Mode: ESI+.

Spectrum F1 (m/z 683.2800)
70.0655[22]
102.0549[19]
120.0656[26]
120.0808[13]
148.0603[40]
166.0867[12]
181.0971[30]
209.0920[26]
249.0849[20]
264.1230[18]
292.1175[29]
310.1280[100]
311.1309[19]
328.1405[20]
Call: Fragments with one fitting formula: 120.0808 C8H10N+, 120.0656 C4H10NO3+, 102.0549 C4H8NO2+, 70.0655 C4H8N+. Often a marker: 70.0655 (proline immonium); isomers are possible. Elutes at 0.6 min.

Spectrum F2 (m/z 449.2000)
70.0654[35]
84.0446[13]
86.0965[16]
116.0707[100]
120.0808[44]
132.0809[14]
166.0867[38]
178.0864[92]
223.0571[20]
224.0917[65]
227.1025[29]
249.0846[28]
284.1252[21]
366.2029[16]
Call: Fragments with one fitting formula: 132.0809 C9H10N+, 120.0808 C8H10N+, 116.0707 C5H10NO2+, 86.0965 C5H12N+, 84.0446 C4H6NO+, 70.0654 C4H8N+. Often a marker: 120.0808 (phenylalanine immonium), 86.0965 (leucine or isoleucine immonium), 70.0654 (proline immonium); isomers are possible. Elutes at 0.6 min.

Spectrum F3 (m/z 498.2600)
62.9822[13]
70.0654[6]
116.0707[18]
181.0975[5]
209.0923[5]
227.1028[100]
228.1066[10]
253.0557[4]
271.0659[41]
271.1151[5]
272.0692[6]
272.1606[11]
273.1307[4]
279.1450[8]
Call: Fragments with one fitting formula: 116.0707 C5H10NO2+, 70.0654 C4H8N+. Elutes at 0.6 min.

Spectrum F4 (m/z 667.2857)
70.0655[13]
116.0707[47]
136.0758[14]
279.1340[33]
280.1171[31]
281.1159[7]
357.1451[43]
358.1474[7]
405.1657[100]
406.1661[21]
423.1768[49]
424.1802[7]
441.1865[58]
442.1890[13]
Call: Fragments with one fitting formula: 116.0707 C5H10NO2+, 70.0655 C4H8N+. Elutes at 0.6 min.

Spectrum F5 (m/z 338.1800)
167.1180[8] (C9H15N2O+)
195.1128[100] (C10H15N2O2+)
196.1166[11]
338.1820[67] (C15H24N5O4+ (precursor))
Call: Tentative composition C15H24N5O4+. Elutes at 0.7 min.

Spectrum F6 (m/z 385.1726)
70.0655[20] (C4H8N+)
87.0440[6] (C4H7O2+)
116.0707[100] (C5H10NO2+)
117.0739[7]
118.0860[4] (C5H12NO2+)
140.0685[3]
159.0767[4] (C6H11N2O3+)
181.0606[4] (C8H9N2O3+)
199.0715[40] (C8H11N2O4+)
200.0745[3]
242.1136[4] (C10H16N3O4+)
270.1089[7] (C11H16N3O5+)
Call: Ion C16H25N4O7+, likely [M+H]+ of C16H24N4O7; structure open. Elutes at 0.7 min.

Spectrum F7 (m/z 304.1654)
70.0655[17] (C4H8N+)
72.0811[10] (C4H10N+)
84.0809[21] (C5H10N+)
86.0966[20] (C5H12N+)
103.0388[9] (C4H7O3+)
105.0702[8] (C8H9+)
121.0648[8] (C8H9O+)
125.0710[22] (C6H9N2O+)
131.0700[9] (C6H11O3+)
151.0388[10] (C8H7O3+)
201.1232[25] (C9H17N2O3+)
209.1285[100] (C11H17N2O2+)
210.1319[15]
304.1649[88] (C16H22N3O3+ (precursor))
Call: Tentative composition C16H22N3O3+. Elutes at 0.7 min.

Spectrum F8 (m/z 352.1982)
70.0655[10] (C4H8N+)
105.0701[11] (C8H9+)
116.0706[20] (C5H10NO2+)
124.0868[11] (C6H10N3+)
142.0976[100] (C6H12N3O+)
165.1024[32] (C9H13N2O+)
191.0590[26] (C10H9NO3+•)
193.0974[14] (C10H13N2O2+)
195.1129[37] (C10H15N2O2+)
219.0545[54]
304.1758[13] (C15H22N5O2+)
316.1761[17] (C16H22N5O2+)
334.1872[52] (C16H24N5O3+)
352.1984[71] (C16H26N5O4+ (precursor))
Call: Tentative composition C16H26N5O4+. Elutes at 0.7 min.

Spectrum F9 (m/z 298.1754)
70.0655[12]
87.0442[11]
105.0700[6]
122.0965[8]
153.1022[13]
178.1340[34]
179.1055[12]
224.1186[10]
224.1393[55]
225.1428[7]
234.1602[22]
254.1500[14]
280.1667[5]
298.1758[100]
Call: Precursor loses CH2O2 + H2O to 234.1602. Candidate ion formulas, none certain: C14H24N3O4+ (score 0.86, explains 87%). The first would be C14H23N3O4 as [M+H]+. Assuming C14H24N3O4+: peaks explained: 280.1667 C14H22N3O3+, 254.1500 C12H20N3O3+, 234.1602 C13H20N3O+, 224.1393 C11H18N3O2+, 178.1340 C10H16N3+, 153.1022 C8H13N2O+, 122.0965 C8H12N+, 105.0700 C8H9+, 87.0442 C4H7O2+, 70.0655 C4H8N+. Elutes at 0.8 min.

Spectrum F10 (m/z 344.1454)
70.0654[20] (C4H8N+)
86.0966[10] (C5H12N+)
89.0599[69] (C4H9O2+)
102.0550[43] (C4H8NO2+)
105.0336[37] (C7H5O+)
127.0867[48] (C6H11N2O+)
130.0500[13] (C5H8NO3+)
133.0859[48] (C6H13O3+)
148.0604[42] (C5H10NO4+)
155.0818[14] (C7H11N2O2+)
163.0754[52] (C10H11O2+)
181.0494[10] (C9H9O4+)
197.0922[100] (C9H13N2O3+)
327.2013[26]
Call: Tentative composition C14H22N3O7+. Elutes at 0.8 min.

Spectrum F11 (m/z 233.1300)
86.0965[16] (C5H12N+)
95.0492[12] (C6H7O+)
99.0439[11] (C5H7O2+)
113.0709[73] (C5H9N2O+)
121.0648[100] (C8H9O+)
135.0804[12] (C9H11O+)
139.0754[10] (C8H11O2+)
153.0911[11] (C9H13O2+)
163.0752[15] (C10H11O2+)
181.0859[36]
199.0965[44]
215.0892[19]
215.1183[14] (C13H15N2O+)
233.1286[98] (C13H17N2O2+ (precursor))
Call: Tentative composition C13H17N2O2+. This scan alone may not settle the call. Elutes at 0.8 min.

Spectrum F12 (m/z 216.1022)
93.0699[3]
96.0444[28] (C5H6NO+)
121.0648[100] (C8H9O+)
122.0681[9]
216.1021[20] (C13H14NO2+ (precursor))
Call: Ion C13H14NO2+, likely [M+H]+ of C13H13NO2; structure open. Elutes at 0.9 min.

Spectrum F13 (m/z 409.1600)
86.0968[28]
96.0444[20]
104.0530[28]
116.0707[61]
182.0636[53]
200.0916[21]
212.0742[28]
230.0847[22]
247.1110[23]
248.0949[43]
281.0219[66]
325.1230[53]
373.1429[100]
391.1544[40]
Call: Tentative composition C19H25N2O8+. This scan alone may not settle the call. Elutes at 0.9 min.

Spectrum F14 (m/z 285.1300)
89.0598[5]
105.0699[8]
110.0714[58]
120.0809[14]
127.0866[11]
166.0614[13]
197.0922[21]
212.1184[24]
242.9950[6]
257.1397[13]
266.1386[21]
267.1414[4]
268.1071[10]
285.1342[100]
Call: Fragments with one fitting formula: 105.0699 C8H9+, 89.0598 C4H9O2+. Elutes at 1.0 min.

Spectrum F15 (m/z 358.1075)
70.0655[39] (C4H8N+)
86.0966[4] (C5H12N+)
98.0602[4]
116.0707[4]
136.0759[19] (C8H10NO+)
154.0740[5]
155.0817[5] (C7H11N2O2+)
216.0328[6] (C8H10NO4S+)
233.1289[6] (C13H17N2O2+)
261.1234[58] (C14H17N2O3+)
262.1266[11]
341.0807[100] (C14H17N2O6S+)
342.0836[19]
Call: Tentative composition C14H20N3O6S+. Elutes at 1.0 min.
Structure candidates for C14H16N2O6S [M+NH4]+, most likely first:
cyclo(Pro-sTyr), O=C1NC(Cc2ccc(OS(=O)(=O)O)cc2)C(=O)N2CCCC12 (0.13)
not listed (0.87)

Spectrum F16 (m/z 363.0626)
57.0705[10] (C4H9+)
72.0811[5] (C4H10N+)
86.0965[5] (C5H12N+)
121.0648[3]
129.0311[8] (C7H6NaO+)
149.0235[7] (C8H5O3+)
151.0388[5] (C8H7O3+)
177.0640[19] (C7H10N2NaO2+)
220.1187[10]
283.1052[100] (C14H16N2NaO3+)
284.1080[15]
303.0857[6] (C14H16NaO6+)
363.0623[42] (C14H16N2NaO6S+ (precursor))
Call: [M+Na]+ of C14H16N2O6S; a weak lead is cyclo(Pro-sTyr), O=C1NC(Cc2ccc(OS(=O)(=O)O)cc2)C(=O)N2CCCC12 or something close to it. Likely class: Carboxylic acids and derivatives. Another ion of the same compound would help confirm this. Elutes at 1.0 min.

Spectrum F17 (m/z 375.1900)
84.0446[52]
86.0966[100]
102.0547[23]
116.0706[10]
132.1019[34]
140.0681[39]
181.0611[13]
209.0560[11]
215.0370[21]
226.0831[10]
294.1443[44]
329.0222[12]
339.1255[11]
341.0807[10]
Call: Fragments with one fitting formula: 116.0706 C5H10NO2+, 102.0547 C4H8NO2+, 86.0966 C5H12N+, 84.0446 C4H6NO+. Often a marker: 86.0966 (leucine or isoleucine immonium), 84.0446 (glutamate or glutamine fragment); isomers are possible. Elutes at 1.1 min.

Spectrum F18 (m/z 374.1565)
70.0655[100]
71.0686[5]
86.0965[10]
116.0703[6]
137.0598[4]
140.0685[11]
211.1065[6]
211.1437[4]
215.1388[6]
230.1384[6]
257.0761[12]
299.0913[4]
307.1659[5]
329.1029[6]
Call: Fragments with one fitting formula: 116.0703 C5H10NO2+, 86.0965 C5H12N+, 70.0655 C4H8N+. Often a marker: 70.0655 (proline immonium); isomers are possible. Candidate ion formulas, none certain: C15H24N3O8+ (score 0.11, explains 73%). Elutes at 1.2 min.

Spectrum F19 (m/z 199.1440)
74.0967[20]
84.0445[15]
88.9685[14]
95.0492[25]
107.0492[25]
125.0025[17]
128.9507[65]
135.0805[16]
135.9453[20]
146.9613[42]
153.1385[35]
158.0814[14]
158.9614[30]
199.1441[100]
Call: Ion C10H19N2O2+, likely [M+H]+ of C10H18N2O2; structure open. Elutes at 1.3 min.

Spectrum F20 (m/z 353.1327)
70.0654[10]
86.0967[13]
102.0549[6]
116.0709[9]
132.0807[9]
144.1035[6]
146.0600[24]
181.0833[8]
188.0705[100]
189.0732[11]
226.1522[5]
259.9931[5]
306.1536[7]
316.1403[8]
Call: Fragments with one fitting formula: 132.0807 C9H10N+, 116.0709 C5H10NO2+, 102.0549 C4H8NO2+, 86.0967 C5H12N+, 70.0654 C4H8N+. Candidate ion formulas, none certain: C14H22N2NaO7+ (score 0.09, explains 77%). Elutes at 1.3 min.

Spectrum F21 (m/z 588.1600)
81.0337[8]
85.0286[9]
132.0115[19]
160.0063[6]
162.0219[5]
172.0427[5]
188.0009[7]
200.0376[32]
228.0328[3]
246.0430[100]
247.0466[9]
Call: Fragments with one fitting formula: 85.0286 C4H5O2+, 81.0337 C5H5O+. Elutes at 1.3 min.

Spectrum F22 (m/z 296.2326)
86.0966[67] (C5H12N+)
121.0646[9] (C8H9O+)
132.0806[6] (C9H10N+)
193.1336[32] (C11H17N2O+)
211.1441[51] (C11H19N2O2+)
212.1471[7]
217.0947[8]
225.1597[6] (C12H21N2O2+)
232.9279[10]
250.1071[8]
250.9384[6]
278.1741[7]
279.1714[6]
296.2325[100] (C16H30N3O2+ (precursor))
Call: Tentative composition C16H30N3O2+. Elutes at 1.3 min.

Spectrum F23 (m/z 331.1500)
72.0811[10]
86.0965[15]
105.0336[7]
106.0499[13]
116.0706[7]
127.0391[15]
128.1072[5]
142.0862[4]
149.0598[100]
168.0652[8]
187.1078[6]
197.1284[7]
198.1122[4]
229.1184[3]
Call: Fragments with one fitting formula: 116.0706 C5H10NO2+, 106.0499 C3H8NO3+, 86.0965 C5H12N+, 72.0811 C4H10N+. Candidate ion formulas, none certain: C14H23N2O7+ (score 0.43, explains 100%). Elutes at 1.3 min.

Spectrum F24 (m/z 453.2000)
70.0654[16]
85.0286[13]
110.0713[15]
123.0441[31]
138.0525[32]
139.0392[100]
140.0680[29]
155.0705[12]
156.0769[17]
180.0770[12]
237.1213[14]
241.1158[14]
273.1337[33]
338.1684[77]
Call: Fragments with one fitting formula: 155.0705 C8H11O3+, 85.0286 C4H5O2+, 70.0654 C4H8N+. Often a marker: 70.0654 (proline immonium); isomers are possible. Elutes at 1.4 min.

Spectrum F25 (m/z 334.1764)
70.0655[14] (C4H8N+)
84.0809[19] (C5H10N+)
125.0710[27] (C6H9N2O+)
126.0550[6] (C6H8NO2+)
181.1337[8] (C10H17N2O+)
209.1286[100] (C11H17N2O2+)
210.1321[12]
334.1759[91] (C17H24N3O4+ (precursor))
Call: Ion C17H24N3O4+, likely [M+H]+ of C17H23N3O4; structure open. Elutes at 1.5 min.

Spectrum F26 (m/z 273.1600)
70.0655[8] (C4H8N+)
74.0967[45] (C4H12N+)
86.0966[9] (C5H12N+)
105.0699[100] (C8H9+)
106.0734[8]
121.0649[18] (C8H9O+)
123.0443[9] (C7H7O2+)
139.0391[33]
144.1018[7] (C7H14NO2+)
183.0313[6]
221.0810[7]
227.0230[7]
232.9281[7]
273.1593[91] (C16H21N2O2+ (precursor))
Call: Ion C16H21N2O2+, likely [M+H]+ of C16H20N2O2; structure open. Elutes at 1.5 min.

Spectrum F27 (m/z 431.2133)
70.0655[15] (C4H8N+)
72.0811[100] (C4H10N+)
86.0966[7] (C5H12N+)
89.0598[5] (C4H9O2+)
116.0707[38] (C5H10NO2+)
126.0551[9] (C6H8NO2+)
171.0764[8] (C7H11N2O3+)
189.0873[7] (C7H13N2O4+)
199.0713[21] (C8H11N2O4+)
215.1393[11] (C10H19N2O3+)
217.0823[14] (C8H13N2O5+)
253.1179[7] (C12H17N2O4+)
270.1449[5] (C12H20N3O4+)
298.1396[29] (C13H20N3O5+)
Call: Ion C18H31N4O8+, likely [M+H]+ of C18H30N4O8; structure open. This scan alone may not settle the call. Elutes at 1.5 min.

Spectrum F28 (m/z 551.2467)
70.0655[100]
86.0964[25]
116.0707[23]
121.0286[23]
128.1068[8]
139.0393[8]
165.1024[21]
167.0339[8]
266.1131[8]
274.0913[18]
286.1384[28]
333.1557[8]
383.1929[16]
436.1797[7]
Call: Fragments with one fitting formula: 139.0393 C7H7O3+, 116.0707 C5H10NO2+, 86.0964 C5H12N+, 70.0655 C4H8N+. Often a marker: 86.0964 (leucine or isoleucine immonium), 70.0655 (proline immonium); isomers are possible. Elutes at 1.5 min.

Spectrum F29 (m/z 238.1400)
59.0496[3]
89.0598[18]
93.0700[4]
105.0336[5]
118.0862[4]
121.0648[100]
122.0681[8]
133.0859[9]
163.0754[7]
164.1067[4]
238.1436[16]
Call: Candidate ion formulas, none certain: C8H20N3O5+ (score 0.90, explains 78%). The first would be C8H19N3O5 as [M+H]+. Assuming C8H20N3O5+: assigned ions: 133.0859 C6H13O3+, 118.0862 C5H12NO2+, 105.0336 C7H5O+, 89.0598 C4H9O2+. Elutes at 1.6 min.

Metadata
Sample origin: Homo sapiens
Mass spectrometer: Q Exactive
This injection: time: day 14; extract: ethanol-water (9:1); method: C18 reverse phase, positive ESI, Q Exactive; material: feces
